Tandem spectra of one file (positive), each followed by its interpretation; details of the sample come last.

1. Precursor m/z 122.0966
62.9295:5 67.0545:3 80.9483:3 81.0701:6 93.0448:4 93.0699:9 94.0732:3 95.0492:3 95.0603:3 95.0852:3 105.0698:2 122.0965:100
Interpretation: Best ion formula, uncertain: C8H12N+. This spectrum alone may not be enough to confirm it. Estimated probability 0.84. Retention time: 446 s.
Fragment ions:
  122.0965: C8H12N+ (precursor)
  105.0698: C8H9+
  95.0852: C7H11+
  93.0699: C7H9+
  81.0701: C6H9+
  67.0545: C5H7+

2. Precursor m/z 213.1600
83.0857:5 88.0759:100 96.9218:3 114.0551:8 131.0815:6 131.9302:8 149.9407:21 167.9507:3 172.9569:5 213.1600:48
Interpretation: [M+H]+ of C11H20N2O2; a weak lead is N-cyclohexylmorpholine-4-carboxamide, O=C(NC1CCCCC1)N1CCOCC1 or something close to it. Estimated probability 0.51. Retention time: 404 s.
Ranked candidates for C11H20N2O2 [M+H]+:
  N-cyclohexylmorpholine-4-carboxamide, O=C(NC1CCCCC1)N1CCOCC1 (0.46)
  other (0.54)
Fragment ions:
  213.1600: C11H21N2O2+ (precursor)
  131.0815: C5H11N2O2+
  114.0551: C5H8NO2+
  88.0759: C4H10NO+
  83.0857: C6H11+

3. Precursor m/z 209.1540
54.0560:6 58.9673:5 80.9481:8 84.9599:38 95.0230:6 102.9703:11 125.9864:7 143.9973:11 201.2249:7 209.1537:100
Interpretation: The ion is C13H21O2+. A better scan would help confirm this. Retention time: 338 s.

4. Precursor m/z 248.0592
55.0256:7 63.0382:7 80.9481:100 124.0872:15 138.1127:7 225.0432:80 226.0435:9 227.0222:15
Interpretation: Reads as siloxane background ion. Estimated probability 0.95. Retention time: 403 s.

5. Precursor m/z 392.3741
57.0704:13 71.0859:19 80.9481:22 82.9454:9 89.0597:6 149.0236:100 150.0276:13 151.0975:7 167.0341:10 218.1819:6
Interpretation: Ion C22H50NO4+, likely [M+NH4]+ of C22H46O4; structure open. Retention time: 436 s.

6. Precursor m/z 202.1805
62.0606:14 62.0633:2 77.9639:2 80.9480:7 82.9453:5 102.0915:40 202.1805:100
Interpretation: [M+H]+ of C11H23NO2; a weak lead is 4-Hydroxy-1-(2-hydroxyethyl)-2,2,6,6-tetramethylpiperidine, CC1(C)CC(O)CC(C)(C)N1CCO or something close to it. Estimated probability 0.51. Retention time: 384 s.
Ranked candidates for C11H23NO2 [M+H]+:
  4-Hydroxy-1-(2-hydroxyethyl)-2,2,6,6-tetramethylpiperidine, CC1(C)CC(O)CC(C)(C)N1CCO (0.38)
  1-(2-hydroxyethyl)-2,2,5,6-tetramethylpiperidin-4-ol, CC1C(O)CC(C)(C)N(CCO)C1C (0.04)
  1-(2-hydroxyethyl)-2,2,5,5-tetramethylpiperidin-4-ol, CC1(C)CN(CCO)C(C)(C)CC1O (0.04)
  other (0.54)
Fragment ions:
  202.1805: C11H24NO2+ (precursor)
  102.0915: C5H12NO+
  62.0606: C2H8NO+

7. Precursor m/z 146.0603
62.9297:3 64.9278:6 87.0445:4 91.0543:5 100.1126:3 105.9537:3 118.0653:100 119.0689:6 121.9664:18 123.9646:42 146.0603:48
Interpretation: Best ion formula, uncertain: C9H8NO+. This spectrum alone may not be enough to confirm it. Estimated probability 0.73. Retention time: 444 s.
Fragment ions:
  146.0603: C9H8NO+ (precursor)
  118.0653: C8H8N+
  91.0543: C7H7+

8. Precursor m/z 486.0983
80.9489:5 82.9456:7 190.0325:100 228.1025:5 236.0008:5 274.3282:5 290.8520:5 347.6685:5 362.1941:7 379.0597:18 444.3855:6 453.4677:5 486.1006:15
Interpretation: Best ion formula, uncertain: C23H24N3O3S3+. A better scan would help confirm this. Estimated probability 0.81. Retention time: 389 s.
Fragment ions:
  486.1006: C23H24N3O3S3+ (precursor)
  379.0597: C17H19N2O2S3+
  228.1025: C14H14NO2+
  190.0325: C10H8NOS+

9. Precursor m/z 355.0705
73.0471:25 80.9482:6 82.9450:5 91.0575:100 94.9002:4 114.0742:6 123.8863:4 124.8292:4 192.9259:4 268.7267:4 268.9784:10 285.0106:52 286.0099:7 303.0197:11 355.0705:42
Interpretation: Reads as siloxane background ion. Estimated probability 0.95. Retention time: 403 s.

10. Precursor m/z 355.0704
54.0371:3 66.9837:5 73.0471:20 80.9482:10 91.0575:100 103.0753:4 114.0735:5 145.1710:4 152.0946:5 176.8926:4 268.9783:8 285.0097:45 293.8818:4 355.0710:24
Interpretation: Reads as siloxane background ion. Estimated probability 0.95. Retention time: 449 s.

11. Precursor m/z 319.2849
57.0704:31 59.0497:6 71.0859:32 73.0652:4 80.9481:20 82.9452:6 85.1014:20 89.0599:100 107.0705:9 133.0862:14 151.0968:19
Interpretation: Ion C18H39O4+, likely [M+H]+ of C18H38O4; structure open. Likely class: Organooxygen compounds. Estimated probability 0.98. Retention time: 424 s.
Ranked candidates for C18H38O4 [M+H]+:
  Triethylene Glycol Monododecyl Ether, CCCCCCCCCCCCOCCOCCOCCO (0.30)
  other (0.70)
Fragment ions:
  151.0968: C6H15O4+
  107.0705: C4H11O3+
  85.1014: C6H13+
  71.0859: C5H11+
  59.0497: C3H7O+
  57.0704: C4H9+

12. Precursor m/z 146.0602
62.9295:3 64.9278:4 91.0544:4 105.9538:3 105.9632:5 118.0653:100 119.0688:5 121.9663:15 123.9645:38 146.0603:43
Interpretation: Best ion formula, uncertain: C9H8NO+. Possibly formed in the source. Estimated probability 0.76. Retention time: 376 s.
Fragment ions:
  146.0603: C9H8NO+ (precursor)
  118.0653: C8H8N+
  91.0544: C7H7+

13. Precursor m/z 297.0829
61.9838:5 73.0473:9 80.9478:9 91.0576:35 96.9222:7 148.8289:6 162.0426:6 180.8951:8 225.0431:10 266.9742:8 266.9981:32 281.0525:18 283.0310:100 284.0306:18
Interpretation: Probably not a sample metabolite as such: iron adduct ion, FeC10H25O4S+. Estimated probability 0.68. Retention time: 448 s.

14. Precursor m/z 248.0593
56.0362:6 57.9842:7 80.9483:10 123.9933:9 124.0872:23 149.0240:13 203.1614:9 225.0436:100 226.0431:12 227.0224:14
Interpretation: Reads as siloxane background ion. Estimated probability 0.95. Retention time: 449 s.

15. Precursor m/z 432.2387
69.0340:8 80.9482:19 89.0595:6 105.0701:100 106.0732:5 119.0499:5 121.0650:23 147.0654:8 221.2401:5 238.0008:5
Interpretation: Ion C24H34NO6+, likely [M+NH4]+ of C24H30O6; structure open. Estimated probability 0.72. Retention time: 383 s.
Ranked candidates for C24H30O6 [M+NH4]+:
  Cc1ccc(C2OC3COC(c4ccc(C(C)C)cc4)OC3C(C(O)CO)O2)cc1 (in silico) (0.11)
  other (0.89)
Fragment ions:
  147.0654: C6H11O4+
  121.0650: C8H9O+
  119.0499: C8H7O+
  105.0701: C8H9+
  69.0340: C4H5O+

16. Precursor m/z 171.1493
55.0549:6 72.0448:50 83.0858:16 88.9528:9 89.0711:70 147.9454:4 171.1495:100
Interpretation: Ion C9H19N2O+, likely [M+H]+ of C9H18N2O; structure open. Estimated probability 0.90. Retention time: 431 s.
Ranked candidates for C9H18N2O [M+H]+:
  3-Cyclohexyl-1,1-dimethylurea, CN(C)C(=O)NC1CCCCC1 (0.14)
  other (0.86)
Fragment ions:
  171.1495: C9H19N2O+ (precursor)
  89.0711: C3H9N2O+
  83.0858: C6H11+
  72.0448: C3H6NO+
  55.0549: C4H7+

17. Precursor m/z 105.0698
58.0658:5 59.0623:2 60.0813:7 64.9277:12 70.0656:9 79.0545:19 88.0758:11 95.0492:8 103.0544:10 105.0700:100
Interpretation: Low-mass fragments fit 103.0544 C8H7+, 79.0545 C6H7+. Retention time: 447 s.

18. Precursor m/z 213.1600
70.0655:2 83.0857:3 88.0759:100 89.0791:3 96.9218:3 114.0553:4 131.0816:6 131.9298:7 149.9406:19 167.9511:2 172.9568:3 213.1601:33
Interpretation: [M+H]+ of C11H20N2O2; a weak lead is N-cyclohexylmorpholine-4-carboxamide, O=C(NC1CCCCC1)N1CCOCC1 or something close to it. Likely class: Oxazinanes. Estimated probability 0.51. Retention time: 434 s.
Ranked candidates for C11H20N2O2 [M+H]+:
  N-cyclohexylmorpholine-4-carboxamide, O=C(NC1CCCCC1)N1CCOCC1 (0.46)
  other (0.54)
Fragment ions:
  213.1601: C11H21N2O2+ (precursor)
  131.0816: C5H11N2O2+
  88.0759: C4H10NO+

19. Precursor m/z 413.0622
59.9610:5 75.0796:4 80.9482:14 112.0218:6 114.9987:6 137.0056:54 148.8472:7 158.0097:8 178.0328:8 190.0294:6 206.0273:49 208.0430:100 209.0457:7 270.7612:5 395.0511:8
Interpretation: Probably not a sample metabolite as such: iron adduct ion, FeC12H23NO11+. Estimated probability 0.50. Retention time: 334 s.

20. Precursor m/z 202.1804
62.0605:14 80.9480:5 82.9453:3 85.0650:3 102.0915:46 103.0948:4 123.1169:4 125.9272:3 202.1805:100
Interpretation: [M+H]+ of C11H23NO2; a weak lead is 4-Hydroxy-1-(2-hydroxyethyl)-2,2,6,6-tetramethylpiperidine, CC1(C)CC(O)CC(C)(C)N1CCO or something close to it. Likely class: Piperidines. Estimated probability 0.52. Retention time: 414 s.
Ranked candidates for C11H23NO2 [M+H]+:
  4-Hydroxy-1-(2-hydroxyethyl)-2,2,6,6-tetramethylpiperidine, CC1(C)CC(O)CC(C)(C)N1CCO (0.38)
  1-(2-hydroxyethyl)-2,2,5,6-tetramethylpiperidin-4-ol, CC1C(O)CC(C)(C)N(CCO)C1C (0.04)
  1-(2-hydroxyethyl)-2,2,5,5-tetramethylpiperidin-4-ol, CC1(C)CN(CCO)C(C)(C)CC1O (0.04)
  other (0.54)
Fragment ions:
  202.1805: C11H24NO2+ (precursor)
  123.1169: C9H15+
  102.0915: C5H12NO+
  85.0650: C5H9O+
  62.0605: C2H8NO+

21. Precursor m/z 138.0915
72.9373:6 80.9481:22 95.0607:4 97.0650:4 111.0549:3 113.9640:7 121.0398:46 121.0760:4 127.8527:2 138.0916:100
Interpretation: The ion is C8H12NO+. Retention time: 445 s.

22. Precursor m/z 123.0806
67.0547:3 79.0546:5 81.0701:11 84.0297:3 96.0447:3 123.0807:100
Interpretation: Ion C8H11O+, likely [M+H]+ of C8H10O; structure open. Estimated probability 0.73. Retention time: 406 s.
Ranked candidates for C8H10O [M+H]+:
  bicyclo[4.2.0]oct-4-en-7-one, O=C1CC2CCC=CC12 (0.25)
  4-methylbicyclo[3.2.0]hept-3-en-6-one, CC1=CCC2CC(=O)C12 (0.08)
  1-methylbicyclo[2.2.1]hept-5-en-2-one, CC12C=CC(CC1=O)C2 (0.07)
  other (0.60)
Fragment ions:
  123.0807: C8H11O+ (precursor)
  81.0701: C6H9+
  79.0546: C6H7+
  67.0547: C5H7+

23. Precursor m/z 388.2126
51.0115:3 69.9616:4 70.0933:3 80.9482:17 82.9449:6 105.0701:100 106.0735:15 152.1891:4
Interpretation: Best ion formula, uncertain: C22H30NO5+. Estimated probability 0.60. Retention time: 389 s.
Fragment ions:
  105.0701: C8H9+

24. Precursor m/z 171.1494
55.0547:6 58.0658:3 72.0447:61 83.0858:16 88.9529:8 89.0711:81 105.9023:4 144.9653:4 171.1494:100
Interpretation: Ion C9H19N2O+, likely [M+H]+ of C9H18N2O; structure open. Estimated probability 0.89. Retention time: 341 s.
Ranked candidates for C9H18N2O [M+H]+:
  3-Cyclohexyl-1,1-dimethylurea, CN(C)C(=O)NC1CCCCC1 (0.14)
  other (0.86)
Fragment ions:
  171.1494: C9H19N2O+ (precursor)
  89.0711: C3H9N2O+
  83.0858: C6H11+
  72.0447: C3H6NO+
  58.0658: C3H8N+
  55.0547: C4H7+

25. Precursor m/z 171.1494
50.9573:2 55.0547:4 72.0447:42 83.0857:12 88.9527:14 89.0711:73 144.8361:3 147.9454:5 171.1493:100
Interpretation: Ion C9H19N2O+, likely [M+H]+ of C9H18N2O; structure open. Estimated probability 0.88. Retention time: 371 s.
Ranked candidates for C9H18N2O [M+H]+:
  3-Cyclohexyl-1,1-dimethylurea, CN(C)C(=O)NC1CCCCC1 (0.28)
  other (0.72)
Fragment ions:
  171.1493: C9H19N2O+ (precursor)
  89.0711: C3H9N2O+
  83.0857: C6H11+
  72.0447: C3H6NO+
  55.0547: C4H7+

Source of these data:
MS platform: Q Exactive
Preparation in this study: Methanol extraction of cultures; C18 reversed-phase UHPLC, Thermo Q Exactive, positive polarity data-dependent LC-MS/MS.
Treatment: iron added
Run type: standard
Study: Cheese culture extracts 20190516
Keywords: cheese, bacteria, siderophore
